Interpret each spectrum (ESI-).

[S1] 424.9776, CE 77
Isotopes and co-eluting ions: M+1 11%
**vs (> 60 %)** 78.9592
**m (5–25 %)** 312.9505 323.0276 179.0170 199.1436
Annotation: [M+Na-2H]- of C9H14N2O12P2, probably Uridine 5'-diphosphate, O=c1ccn(C2OC(COP(=O)(O)OP(=O)(O)O)C(O)C2O)c(=O)[nH]1. Likely class: Pyrimidine nucleotides. This ion alone may not settle the call. Retention 793 s.
Assigned peaks: 78.9592: O3P- metaphosphate

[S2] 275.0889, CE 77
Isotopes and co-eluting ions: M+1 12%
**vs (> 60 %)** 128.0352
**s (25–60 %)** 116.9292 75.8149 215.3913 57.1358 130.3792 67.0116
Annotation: [M-H]- of C10H16N2O7; a weak lead is .gamma.-Glutamyl-L-glutamic Acid, NC(CCC(=O)NC(CCC(=O)O)C(=O)O)C(=O)O or something close to it. Some main peaks are unassigned, so the spectrum may be mixed. Retention 852 s.

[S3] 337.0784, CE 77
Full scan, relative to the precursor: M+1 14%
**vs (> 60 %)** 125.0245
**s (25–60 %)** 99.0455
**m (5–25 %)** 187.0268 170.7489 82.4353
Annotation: C12H17O11-; most likely C12H18O11 as [M-H]-. No structure assigned. Retention 849 s.
Assigned peaks: 99.0455: C5H7O2-; 125.0245: C6H5O3-
Possible structures for C12H18O11 [M-H]- (probability): O=C(O)CC(CC(=O)O)(CC(=O)O)OC1OCC(O)C(O)C1O (in silico) (0.15); other (0.85)

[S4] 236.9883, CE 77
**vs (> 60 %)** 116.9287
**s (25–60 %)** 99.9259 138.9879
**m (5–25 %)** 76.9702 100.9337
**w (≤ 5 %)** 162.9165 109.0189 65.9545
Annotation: Likely inorganic or metal-containing ion. The spectrum may be mixed. Retention 809 s.

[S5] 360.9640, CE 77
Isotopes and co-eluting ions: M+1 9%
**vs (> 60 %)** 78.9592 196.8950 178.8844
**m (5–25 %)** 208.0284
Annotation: Likely inorganic or metal-containing ion. Retention 772 s.

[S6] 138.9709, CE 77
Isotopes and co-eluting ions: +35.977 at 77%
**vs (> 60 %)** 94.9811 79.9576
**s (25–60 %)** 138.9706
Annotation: [M-H]- of C2H4O5S, probably Sulfoacetic acid, O=C(O)CS(=O)(=O)O. Likely class: Organic sulfonic acids and derivatives. Retention 775 s.
Assigned peaks: 94.9811: CH3O3S- loss of CO2; 138.9706: C2H3O5S- (precursor)
Possible structures for C2H4O5S [M-H]- (probability): Sulfoacetic acid, O=C(O)CS(=O)(=O)O (0.80); other (0.20)

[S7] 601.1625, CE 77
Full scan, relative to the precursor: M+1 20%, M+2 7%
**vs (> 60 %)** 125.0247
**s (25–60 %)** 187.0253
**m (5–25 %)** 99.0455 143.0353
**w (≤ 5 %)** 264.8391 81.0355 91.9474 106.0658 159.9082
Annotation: Tentative composition C22H33O19-. Retention 785 s.
Assigned peaks: 81.0355: C5H5O-; 99.0455: C5H7O2-; 125.0247: C6H5O3-; 143.0353: C6H7O4-; 187.0253: C7H7O6-

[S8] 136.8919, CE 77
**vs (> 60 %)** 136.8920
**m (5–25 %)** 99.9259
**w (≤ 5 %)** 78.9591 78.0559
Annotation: Likely inorganic or metal-containing ion. This scan alone may not settle the call. Retention 810 s.

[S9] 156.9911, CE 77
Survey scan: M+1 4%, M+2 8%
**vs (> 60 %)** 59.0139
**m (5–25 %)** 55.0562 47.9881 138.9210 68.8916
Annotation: Precursor loses H3PO4 to 59.0139. No confident formula. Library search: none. Retention 789 s.

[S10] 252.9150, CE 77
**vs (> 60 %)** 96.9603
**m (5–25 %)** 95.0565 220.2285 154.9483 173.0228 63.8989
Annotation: Likely inorganic or metal-containing ion. The spectrum may be mixed. Retention 810 s.

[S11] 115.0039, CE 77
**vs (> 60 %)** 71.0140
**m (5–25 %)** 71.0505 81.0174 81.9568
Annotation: C4H3O4-; most likely C4H4O4 as [M-H]-. No structure assigned. Retention 836 s.
Assigned peaks: 71.0140: C3H3O2- loss of CO2
Possible structures for C4H4O4 [M-H]- (probability): Fumaric acid, O=C(O)C=CC(=O)O (0.22); 3,4-dioxobutanoic acid, O=CC(=O)CC(=O)O (0.05); other (0.73)

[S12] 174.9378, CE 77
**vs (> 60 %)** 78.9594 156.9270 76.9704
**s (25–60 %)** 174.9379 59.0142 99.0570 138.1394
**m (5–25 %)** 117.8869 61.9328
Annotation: Likely inorganic or metal-containing ion. This scan alone may not settle the call. Retention 811 s.

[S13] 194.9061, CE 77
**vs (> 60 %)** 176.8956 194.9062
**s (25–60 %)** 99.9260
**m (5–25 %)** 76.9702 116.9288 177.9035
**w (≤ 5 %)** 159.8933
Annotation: Likely inorganic or metal-containing ion. Retention 774 s.

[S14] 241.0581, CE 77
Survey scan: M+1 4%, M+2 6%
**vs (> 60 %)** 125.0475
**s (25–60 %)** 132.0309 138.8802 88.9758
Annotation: Tentative composition C8H9N4O5-. Likely class: Carboxylic acids and derivatives. Retention 808 s.
Assigned peaks: 125.0475: C4H5N4O- loss of C4H4O4; 132.0309: C4H6NO4- loss of C4H3N3O

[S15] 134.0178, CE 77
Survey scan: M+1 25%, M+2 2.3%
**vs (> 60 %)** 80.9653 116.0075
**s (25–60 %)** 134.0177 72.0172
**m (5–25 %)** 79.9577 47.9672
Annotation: Composition C4H5O5-; not identified further. The selected precursor is its M+1 isotope peak. Retention 848 s.

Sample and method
Source: Escherichia coli
Instrument: Thermo Orbitrap Exploris 240
Time: 0 h
Strain: clinical isolate
Dose: 4x MIC
Material: bacterial cell pellet
Study: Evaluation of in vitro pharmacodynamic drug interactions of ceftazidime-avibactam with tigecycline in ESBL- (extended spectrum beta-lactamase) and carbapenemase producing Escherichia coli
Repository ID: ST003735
